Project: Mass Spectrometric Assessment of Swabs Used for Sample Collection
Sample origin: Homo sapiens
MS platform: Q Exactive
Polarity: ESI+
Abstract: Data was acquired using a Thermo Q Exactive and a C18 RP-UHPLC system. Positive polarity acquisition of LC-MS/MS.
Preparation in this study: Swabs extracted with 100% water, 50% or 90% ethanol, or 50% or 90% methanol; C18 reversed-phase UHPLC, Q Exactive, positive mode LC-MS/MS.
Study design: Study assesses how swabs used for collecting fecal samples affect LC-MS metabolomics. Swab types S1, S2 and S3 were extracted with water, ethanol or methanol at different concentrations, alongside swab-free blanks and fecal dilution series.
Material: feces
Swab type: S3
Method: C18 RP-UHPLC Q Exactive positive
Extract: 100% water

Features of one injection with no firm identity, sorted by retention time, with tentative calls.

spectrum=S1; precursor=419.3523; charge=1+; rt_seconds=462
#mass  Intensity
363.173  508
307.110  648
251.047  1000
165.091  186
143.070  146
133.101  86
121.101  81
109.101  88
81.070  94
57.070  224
Ion formula C27H47O3+; adduct and structure open. A better scan would help confirm this. Some main peaks are unassigned, so the spectrum may be mixed.

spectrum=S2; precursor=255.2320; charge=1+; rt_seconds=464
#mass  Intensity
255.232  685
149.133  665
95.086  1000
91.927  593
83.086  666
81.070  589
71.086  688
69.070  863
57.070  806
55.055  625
Ion C16H31O2+, likely [M+H]+ of C16H30O2; structure open.
Annotated peaks: 255.232 C16H31O2+ (precursor) | 95.086 C7H11+ (C9H20O2 lost) | 83.086 C6H11+ (C10H20O2 lost) | 81.070 C6H9+ (C10H22O2 lost) | 71.086 C5H11+ (C11H20O2 lost) | 69.070 C5H9+ (C11H22O2 lost) | 57.070 C4H9+ (C12H22O2 lost) | 55.055 C4H7+

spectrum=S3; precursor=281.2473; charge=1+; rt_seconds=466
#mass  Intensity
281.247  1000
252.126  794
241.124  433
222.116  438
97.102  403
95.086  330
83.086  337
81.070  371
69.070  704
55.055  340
Tentative composition C18H33O2+.
Annotated peaks: 281.247 C18H33O2+ (precursor) | 97.102 C7H13+ (C11H20O2 lost) | 95.086 C7H11+ (C11H22O2 lost) | 83.086 C6H11+ (C12H22O2 lost) | 81.070 C6H9+ | 69.070 C5H9+ | 55.055 C4H7+

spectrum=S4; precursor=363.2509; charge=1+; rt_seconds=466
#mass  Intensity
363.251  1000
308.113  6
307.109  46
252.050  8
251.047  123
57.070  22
Tentative composition C20H36NaO4+.

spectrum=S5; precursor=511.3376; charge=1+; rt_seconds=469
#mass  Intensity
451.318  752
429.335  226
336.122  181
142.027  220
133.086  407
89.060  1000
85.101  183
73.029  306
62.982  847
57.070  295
Mass differences fit C2H4O2 to 451.318. Small ions: 133.086 C6H13O3+, 89.060 C4H9O2+, 85.101 C6H13+, 73.029 C3H5O2+, 57.070 C4H9+. Possible markers: 133.086 (polyethylene glycol unit), 89.060 (polyethylene glycol unit).

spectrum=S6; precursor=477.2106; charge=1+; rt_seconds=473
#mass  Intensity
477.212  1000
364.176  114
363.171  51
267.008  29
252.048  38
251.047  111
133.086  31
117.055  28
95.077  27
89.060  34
Small ions: 133.086 C6H13O3+, 117.055 C5H9O3+, 89.060 C4H9O2+. Possible markers: 133.086 (polyethylene glycol unit), 89.060 (polyethylene glycol unit).

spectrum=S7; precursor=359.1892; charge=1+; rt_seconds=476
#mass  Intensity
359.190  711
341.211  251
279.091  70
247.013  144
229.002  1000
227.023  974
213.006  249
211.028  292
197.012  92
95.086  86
Small ions: 95.086 C7H11+.

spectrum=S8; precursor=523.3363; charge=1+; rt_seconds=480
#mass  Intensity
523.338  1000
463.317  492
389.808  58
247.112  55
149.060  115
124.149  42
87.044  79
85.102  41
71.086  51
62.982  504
Mass differences fit C2H4O2 to 463.317. Small ions: 87.044 C4H7O2+, 85.102 C6H13+, 71.086 C5H11+.

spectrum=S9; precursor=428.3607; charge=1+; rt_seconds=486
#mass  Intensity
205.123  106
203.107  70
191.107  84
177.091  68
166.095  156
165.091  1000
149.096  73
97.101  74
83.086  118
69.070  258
Small ions: 149.096 C10H13O+, 97.101 C7H13+, 83.086 C6H11+, 69.070 C5H9+.

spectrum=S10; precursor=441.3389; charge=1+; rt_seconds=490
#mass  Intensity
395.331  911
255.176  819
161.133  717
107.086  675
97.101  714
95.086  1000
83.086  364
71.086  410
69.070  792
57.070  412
Small ions: 161.133 C12H17+, 107.086 C8H11+, 97.101 C7H13+, 95.086 C7H11+, 83.086 C6H11+, 71.086 C5H11+, 69.070 C5H9+, 57.070 C4H9+.

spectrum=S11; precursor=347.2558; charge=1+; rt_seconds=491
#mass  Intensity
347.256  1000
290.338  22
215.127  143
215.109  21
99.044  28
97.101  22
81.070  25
Ion formula C20H36NaO3+; adduct and structure open. This ion alone may not settle the call.

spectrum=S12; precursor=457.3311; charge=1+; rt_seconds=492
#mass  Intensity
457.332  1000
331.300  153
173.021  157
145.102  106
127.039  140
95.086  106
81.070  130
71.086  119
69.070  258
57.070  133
Tentative composition C29H45O4+.
Annotated peaks: 457.332 C29H45O4+ (precursor) | 331.300 C23H39O+ (C6H6O3 lost) | 145.102 C11H13+ | 127.039 C6H7O3+ | 95.086 C7H11+ | 81.070 C6H9+ | 71.086 C5H11+ | 69.070 C5H9+ | 57.070 C4H9+
Chance of each structure for C29H44O4 [M+H]+: 11% CC(=O)OC1CC2(C)C(C(C)CCCC(C)C)CCC2C2CC3OC34CC=CC(=O)C4(C)C12 | 89% not listed

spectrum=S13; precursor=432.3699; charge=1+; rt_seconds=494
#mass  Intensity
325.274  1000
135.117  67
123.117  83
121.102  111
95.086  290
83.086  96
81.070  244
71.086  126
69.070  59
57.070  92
Small ions: 135.117 C10H15+, 123.117 C9H15+, 121.102 C9H13+, 95.086 C7H11+, 83.086 C6H11+, 81.070 C6H9+, 71.086 C5H11+, 69.070 C5H9+, 57.070 C4H9+. Formula candidates: C24H50NO5+ 0.10.

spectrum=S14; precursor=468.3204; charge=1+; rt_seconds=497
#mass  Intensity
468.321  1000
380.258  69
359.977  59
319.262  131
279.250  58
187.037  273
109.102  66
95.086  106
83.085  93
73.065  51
Small ions: 109.102 C8H13+, 95.086 C7H11+, 83.085 C6H11+, 73.065 C4H9O+.

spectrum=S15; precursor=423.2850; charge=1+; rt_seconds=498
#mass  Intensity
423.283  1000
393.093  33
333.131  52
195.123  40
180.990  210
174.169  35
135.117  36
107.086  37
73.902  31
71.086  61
Small ions: 135.117 C10H15+, 107.086 C8H11+, 71.086 C5H11+. Formula candidates: C21H44O6P+ 0.16.

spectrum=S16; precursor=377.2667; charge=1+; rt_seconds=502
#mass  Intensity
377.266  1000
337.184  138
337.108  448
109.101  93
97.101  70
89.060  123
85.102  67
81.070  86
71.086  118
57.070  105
Tentative composition C21H38NaO4+. This ion alone may not settle the call.

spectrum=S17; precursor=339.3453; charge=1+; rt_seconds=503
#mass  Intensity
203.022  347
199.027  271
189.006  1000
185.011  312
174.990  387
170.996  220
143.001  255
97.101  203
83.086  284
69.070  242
Small ions: 97.101 C7H13+, 83.086 C6H11+, 69.070 C5H9+.

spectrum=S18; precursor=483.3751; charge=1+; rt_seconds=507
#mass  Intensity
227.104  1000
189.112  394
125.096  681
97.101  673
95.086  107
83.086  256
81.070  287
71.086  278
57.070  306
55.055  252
Small ions: 125.096 C8H13O+, 97.101 C7H13+, 95.086 C7H11+, 83.086 C6H11+, 81.070 C6H9+, 71.086 C5H11+, 57.070 C4H9+, 55.055 C4H7+.

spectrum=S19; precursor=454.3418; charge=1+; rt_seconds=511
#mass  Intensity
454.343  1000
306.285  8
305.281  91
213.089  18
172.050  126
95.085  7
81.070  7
Small ions: 95.085 C7H11+, 81.070 C6H9+.

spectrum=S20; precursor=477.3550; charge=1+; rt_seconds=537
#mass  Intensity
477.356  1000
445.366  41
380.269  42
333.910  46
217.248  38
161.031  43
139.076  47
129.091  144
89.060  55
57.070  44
Small ions: 129.091 C7H13O2+, 89.060 C4H9O2+, 57.070 C4H9+. Possible markers: 89.060 (polyethylene glycol unit).

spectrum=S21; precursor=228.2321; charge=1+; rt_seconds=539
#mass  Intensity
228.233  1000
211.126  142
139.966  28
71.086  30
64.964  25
Tentative composition C14H30NO+. A better scan would help confirm this.
